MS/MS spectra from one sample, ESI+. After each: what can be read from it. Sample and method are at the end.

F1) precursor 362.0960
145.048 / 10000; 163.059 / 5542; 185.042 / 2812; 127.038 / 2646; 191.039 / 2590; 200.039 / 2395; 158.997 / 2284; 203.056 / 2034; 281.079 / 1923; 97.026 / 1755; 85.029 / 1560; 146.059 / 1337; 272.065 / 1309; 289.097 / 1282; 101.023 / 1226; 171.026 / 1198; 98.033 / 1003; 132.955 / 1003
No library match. Formula: undetermined. Fragments with one fitting formula: 98.033 C3H4N3O+, 85.029 C4H5O2+. It comes off at 0.3 min.

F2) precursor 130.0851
130.084 / 10000 [C6H12NO2+ (precursor)]; 84.082 / 2913 [C5H10N+ loss of CH2O2]; 84.044 / 1224 [C4H6NO+ loss of C2H6O]; 96.006 / 970
Ion C6H12NO2+, likely [M+H]+ of C6H11NO2; structure open. It comes off at 0.3 min.
Ranked candidates for C6H11NO2 [M+H]+: 1-(azetidin-1-yl)-2-hydroxypropan-1-one, CC(O)C(=O)N1CCC1 (0.08); Pipecolic acid, O=C(O)C1CCCCN1 (0.03); other (0.89)

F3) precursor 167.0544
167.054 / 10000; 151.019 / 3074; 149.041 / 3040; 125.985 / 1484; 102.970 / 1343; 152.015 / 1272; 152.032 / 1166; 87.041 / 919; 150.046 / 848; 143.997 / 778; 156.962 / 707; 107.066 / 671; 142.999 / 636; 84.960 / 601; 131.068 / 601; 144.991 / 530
Tentative composition C5H11O6+. A better scan would help confirm this. It comes off at 0.5 min.

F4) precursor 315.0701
105.033 / 10000 [C7H5O+]; 101.028 / 1398; 123.045 / 1288 [C7H7O2+ loss of C6H8O7]; 106.040 / 764; 104.993 / 742; 106.016 / 655; 147.035 / 655; 273.007 / 655; 296.954 / 502; 107.039 / 458; 127.041 / 458; 129.016 / 458 [C5H5O4+ loss of C8H10O5]; 155.075 / 458; 237.052 / 458; 79.050 / 437; 213.102 / 415; 270.988 / 415
[M+H]+ of C13H14O9; best candidate, uncertain: 2-benzoyloxy-3,4,5-trihydroxyhexanedioic acid, O=C(OC(C(=O)O)C(O)C(O)C(O)C(=O)O)c1ccccc1. A better scan would help confirm this. It comes off at 1.2 min.
Ranked candidates for C13H14O9 [M+H]+: 2-benzoyloxy-3,4,5-trihydroxyhexanedioic acid, O=C(OC(C(=O)O)C(O)C(O)C(O)C(=O)O)c1ccccc1 (0.59); other (0.41)

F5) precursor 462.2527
283.175 / 10000 [C12H27O7+ loss of C6H13NO5]; 462.255 / 1702 [C18H40NO12+ (precursor)]; 284.179 / 1407; 265.142 / 1302; 89.064 / 1282; 133.085 / 840 [C6H13O3+]; 164.982 / 588; 239.019 / 567; 332.124 / 546; 213.079 / 504; 422.174 / 504; 449.176 / 504; 175.094 / 462 [C8H15O4+]; 252.001 / 462; 305.150 / 462; 327.028 / 462; 329.055 / 462; 283.242 / 441
Ion C18H40NO12+, likely [M+NH4]+ of C18H36O12; structure open. A better scan would help confirm this. It comes off at 1.5 min.
Ranked candidates for C18H36O12 [M+NH4]+: OCCOCCOCCOCCOCCOCCOC1OC(CO)C(O)C(O)C1O (in silico) (0.18); other (0.82)

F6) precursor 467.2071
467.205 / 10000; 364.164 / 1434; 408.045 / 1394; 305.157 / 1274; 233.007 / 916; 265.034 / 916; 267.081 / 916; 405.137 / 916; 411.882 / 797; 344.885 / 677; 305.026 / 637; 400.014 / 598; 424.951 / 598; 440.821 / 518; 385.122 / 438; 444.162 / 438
Ion formula C18H36NaO12+; adduct and structure open. Another ion of the same compound would help confirm this. It comes off at 1.5 min.

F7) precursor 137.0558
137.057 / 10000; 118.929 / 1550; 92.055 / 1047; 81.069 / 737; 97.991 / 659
Tentative composition C6H10NaO2+. Another ion of the same compound would help confirm this. It comes off at 1.5 min.

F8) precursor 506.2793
327.199 / 10000 [C14H31O8+ loss of C6H13NO5]; 506.279 / 3674 [C20H44NO13+ (precursor)]; 89.060 / 2041 [C4H9O2+]; 133.086 / 1076 [C6H13O3+]; 394.434 / 798; 369.120 / 668; 177.060 / 649; 224.972 / 649 [CH5O13+]; 328.198 / 575 [C13H30NO8+ loss of C7H14O5]; 452.882 / 575; 147.035 / 538; 309.109 / 501; 399.219 / 501 [C17H35O10+ loss of C3H9NO3]; 327.156 / 482; 193.093 / 464; 328.229 / 445; 426.917 / 445; 249.071 / 427
Ion C20H44NO13+, likely [M+NH4]+ of C20H40O13; structure open. Class: Organooxygen compounds. A better scan would help confirm this. It comes off at 1.6 min.
Ranked candidates for C20H40O13 [M+NH4]+: OCCOCCOCCOCCOCCOCCOCCOC1OC(CO)C(O)C(O)C1O (in silico) (0.16); other (0.84)

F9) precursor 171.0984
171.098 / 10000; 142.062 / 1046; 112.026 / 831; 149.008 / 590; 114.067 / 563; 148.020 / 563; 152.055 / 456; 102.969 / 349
Tentative composition C7H16NaO3+. Another ion of the same compound would help confirm this. It comes off at 1.6 min.

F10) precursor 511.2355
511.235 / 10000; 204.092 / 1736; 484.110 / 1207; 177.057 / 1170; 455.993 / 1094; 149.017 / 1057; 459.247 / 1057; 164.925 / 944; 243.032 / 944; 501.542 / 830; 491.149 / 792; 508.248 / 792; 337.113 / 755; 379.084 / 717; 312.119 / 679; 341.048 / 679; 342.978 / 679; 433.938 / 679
Ion formula C20H40NaO13+; adduct and structure open. Another ion of the same compound would help confirm this. It comes off at 1.6 min.

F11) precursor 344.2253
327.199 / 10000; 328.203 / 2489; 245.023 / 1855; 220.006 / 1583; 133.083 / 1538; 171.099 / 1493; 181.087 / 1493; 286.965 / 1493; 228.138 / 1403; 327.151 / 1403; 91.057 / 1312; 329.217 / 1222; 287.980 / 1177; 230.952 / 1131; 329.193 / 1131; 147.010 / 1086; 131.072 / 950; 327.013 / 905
Ion formula C14H34NO8+; adduct and structure open. A better scan would help confirm this. Some main peaks are unassigned, so the spectrum may be mixed. It comes off at 1.6 min.

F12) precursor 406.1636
177.055 / 10000 [C10H9O3+]; 259.107 / 3274; 406.165 / 2598 [C24H24NO5+ (precursor)]; 174.089 / 1151; 178.053 / 1046; 233.025 / 866; 277.118 / 855; 199.038 / 665 [C12H7O3+]; 145.027 / 612 [C9H5O2+]; 157.066 / 591; 162.024 / 581; 260.109 / 581; 215.006 / 560; 179.057 / 528; 76.020 / 507; 331.123 / 496; 331.152 / 422
Tentative composition C24H24NO5+. A better scan would help confirm this. It comes off at 1.7 min.

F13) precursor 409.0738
409.075 / 10000 [C16H18NaO11+ (precursor)]; 199.036 / 3284 [C10H8NaO3+]; 233.025 / 3035 [C6H10NaO8+ loss of C10H8O3]; 177.057 / 1360; 259.124 / 838; 260.117 / 673; 261.110 / 563; 406.162 / 522; 287.043 / 494; 156.100 / 467; 178.058 / 467; 81.067 / 439; 235.028 / 439; 313.126 / 426; 99.986 / 412; 145.026 / 412; 369.898 / 412; 277.152 / 398
Tentative composition C16H18NaO11+. It comes off at 1.7 min.
Ranked candidates for C16H18O11 [M+Na]+: O-Feruloylgalactaric acid, COc1cc(C=CC(=O)OC(C(=O)O)C(O)C(O)C(O)C(=O)O)ccc1O (0.42); other (0.58)

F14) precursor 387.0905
177.054 / 10000 [C10H9O3+]; 145.030 / 1908; 178.055 / 1379; 117.032 / 1005 [C8H5O+]; 149.058 / 681; 215.133 / 494; 314.011 / 494; 209.146 / 443; 181.090 / 426
Ion C16H19O11+, likely [M+H]+ of C16H18O11; structure open. A better scan would help confirm this. It comes off at 1.7 min.
Ranked candidates for C16H18O11 [M+H]+: O-Feruloylgalactaric acid, COc1cc(C=CC(=O)OC(C(=O)O)C(O)C(O)C(O)C(=O)O)ccc1O (0.26); other (0.74)

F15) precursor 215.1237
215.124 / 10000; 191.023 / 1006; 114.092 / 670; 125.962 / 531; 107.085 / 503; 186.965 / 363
Tentative composition C9H20NaO4+. Another ion of the same compound would help confirm this. It comes off at 1.7 min.

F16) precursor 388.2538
371.227 / 10000 [C16H35O9+ loss of NH3]; 133.085 / 2469 [C6H13O3+]; 225.146 / 1840 [C13H21O3+ loss of C3H17NO6]; 177.051 / 1598; 372.224 / 1404 [C15H34NO9+ loss of CH4]; 89.061 / 1381 [C4H9O2+]; 207.136 / 1381 [C13H19O2+ loss of C3H19NO7]; 177.109 / 1332; 265.170 / 969; 87.044 / 775 [C4H7O2+]; 337.253 / 775; 297.074 / 702; 388.251 / 678 [C16H38NO9+ (precursor)]; 203.141 / 629 [C14H19O+ loss of C2H19NO8]; 363.014 / 557; 178.119 / 533; 221.128 / 508; 283.171 / 508
Likely Octaethylene glycol, OCCOCCOCCOCCOCCOCCOCCOCCO or a close isomer (C16H34O9, [M+NH4]+). Class: Organooxygen compounds. It comes off at 1.8 min.
Ranked candidates for C16H34O9 [M+NH4]+: Octaethylene glycol, OCCOCCOCCOCCOCCOCCOCCOCCO (0.42); other (0.58)

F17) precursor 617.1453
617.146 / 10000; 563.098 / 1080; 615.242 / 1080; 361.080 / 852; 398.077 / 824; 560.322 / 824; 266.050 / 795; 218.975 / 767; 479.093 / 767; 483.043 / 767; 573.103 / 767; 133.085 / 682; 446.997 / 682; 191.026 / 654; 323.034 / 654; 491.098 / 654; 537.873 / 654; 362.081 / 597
Tentative composition C27H30NaO15+. A better scan would help confirm this. It comes off at 1.8 min.

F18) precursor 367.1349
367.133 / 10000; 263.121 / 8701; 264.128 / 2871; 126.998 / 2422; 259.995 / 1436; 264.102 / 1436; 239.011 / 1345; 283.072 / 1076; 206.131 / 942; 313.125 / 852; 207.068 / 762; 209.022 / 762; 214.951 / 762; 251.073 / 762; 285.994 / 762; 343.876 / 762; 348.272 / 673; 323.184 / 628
Tentative composition C16H24NaO8+. A better scan would help confirm this. Some main peaks are unassigned, so the spectrum may be mixed. It comes off at 1.8 min.

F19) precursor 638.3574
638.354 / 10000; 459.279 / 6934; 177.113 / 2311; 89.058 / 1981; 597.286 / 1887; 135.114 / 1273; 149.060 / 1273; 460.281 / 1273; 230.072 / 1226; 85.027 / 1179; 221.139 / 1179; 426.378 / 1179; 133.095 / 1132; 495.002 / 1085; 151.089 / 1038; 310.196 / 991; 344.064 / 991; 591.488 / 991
Ion formula C26H56NO16+; adduct and structure open. A better scan would help confirm this. It comes off at 2.0 min.

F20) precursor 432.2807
415.252 / 10000 [C18H39O10+ loss of NH3]; 432.284 / 4055 [C18H42NO10+ (precursor)]; 416.260 / 2947; 177.110 / 2140; 89.060 / 1598 [C4H9O2+ (piece *CCOCCO)]; 133.085 / 1427 [C6H13O3+ (piece *CCOCCOCCO)]; 371.230 / 475 [C16H35O9+ (piece *OCCOCCOCCOCCOCCOCCOCCOCCO)]; 134.093 / 410; 178.116 / 410; 248.044 / 410
Likely Nonaethylene glycol, OCCOCCOCCOCCOCCOCCOCCOCCOCCO (C18H38O10, [M+NH4]+). Class: Organooxygen compounds. It comes off at 2.0 min.
Ranked candidates for C18H38O10 [M+NH4]+: Nonaethylene glycol, OCCOCCOCCOCCOCCOCCOCCOCCOCCO (0.84); other (0.16)

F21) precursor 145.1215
109.102 / 10000 [C8H13+ loss of 2 H2O]; 127.109 / 5391; 145.123 / 1072 [C8H17O2+ (precursor)]; 124.018 / 638; 117.036 / 551; 86.060 / 493; 122.013 / 464; 110.106 / 406
Ion C8H17O2+, likely [M+H]+ of C8H16O2; structure open. A better scan would help confirm this. It comes off at 2.0 min.

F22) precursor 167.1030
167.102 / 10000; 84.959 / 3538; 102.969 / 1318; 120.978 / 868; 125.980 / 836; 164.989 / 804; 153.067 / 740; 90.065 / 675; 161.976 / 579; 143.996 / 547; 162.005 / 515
Tentative composition C6H11N6+. A better scan would help confirm this. It comes off at 2.0 min.

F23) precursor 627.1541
303.045 / 10000; 304.070 / 1655; 145.047 / 1439; 283.970 / 1331; 290.103 / 1187; 562.333 / 1151; 480.120 / 1007; 487.120 / 971 [C24H23O11+ loss of C3H8O6]; 248.058 / 935; 308.018 / 899; 177.066 / 863; 357.086 / 863; 434.378 / 863; 191.035 / 828; 492.153 / 792; 442.830 / 756; 614.700 / 756; 535.210 / 720
Ion C27H31O17+, likely [M+H]+ of C27H30O17; structure open. Class: Flavonoids. It comes off at 2.1 min.
Ranked candidates for C27H30O17 [M+H]+: q-Gal-glu, O=c1c(OC2OC(CO)C(O)C(O)C2O)c(-c2ccc(O)c(O)c2)oc2cc(OC3OC(CO)C(O)C(O)C3O)cc(O)c12 (0.11); other (0.89)

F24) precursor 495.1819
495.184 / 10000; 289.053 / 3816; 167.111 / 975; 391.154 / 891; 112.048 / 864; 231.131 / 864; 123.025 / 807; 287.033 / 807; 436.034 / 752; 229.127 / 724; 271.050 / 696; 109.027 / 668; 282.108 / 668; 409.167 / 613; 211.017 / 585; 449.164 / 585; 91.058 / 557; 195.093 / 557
Tentative composition C24H31O11+. A better scan would help confirm this. It comes off at 2.2 min.

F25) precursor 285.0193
156.010 / 10000 [C6H6NO2S+ (piece *S(=O)(=O)c1ccc(N)cc1)]; 285.020 / 3428 [C10H10ClN4O2S+ (precursor)]; 108.044 / 2502 [C6H6NO+ loss of C4H4ClN3OS]; 245.046 / 667
Likely Sulfachloropyridazine, Nc1ccc(S(=O)(=O)Nc2ccc(Cl)nn2)cc1 (C10H9ClN4O2S, [M+H]+). Class: Benzene and substituted derivatives. It comes off at 2.3 min.
Ranked candidates for C10H9ClN4O2S [M+H]+: Sulfachloropyridazine, Nc1ccc(S(=O)(=O)Nc2ccc(Cl)nn2)cc1 (0.88); Sulfaclozine, Nc1ccc(S(=O)(=O)Nc2cncc(Cl)n2)cc1 (0.04); other (0.08)

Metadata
Organism or sample type: Citrus sinensis
Instrument: maXis 4G
Study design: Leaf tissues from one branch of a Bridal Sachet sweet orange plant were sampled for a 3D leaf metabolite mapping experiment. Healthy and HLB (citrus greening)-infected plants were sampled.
Material: leaf
Extract: ethanol (100%)
Project: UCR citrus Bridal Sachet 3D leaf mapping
Keywords: citrus, orange, HLB, greening, leaf
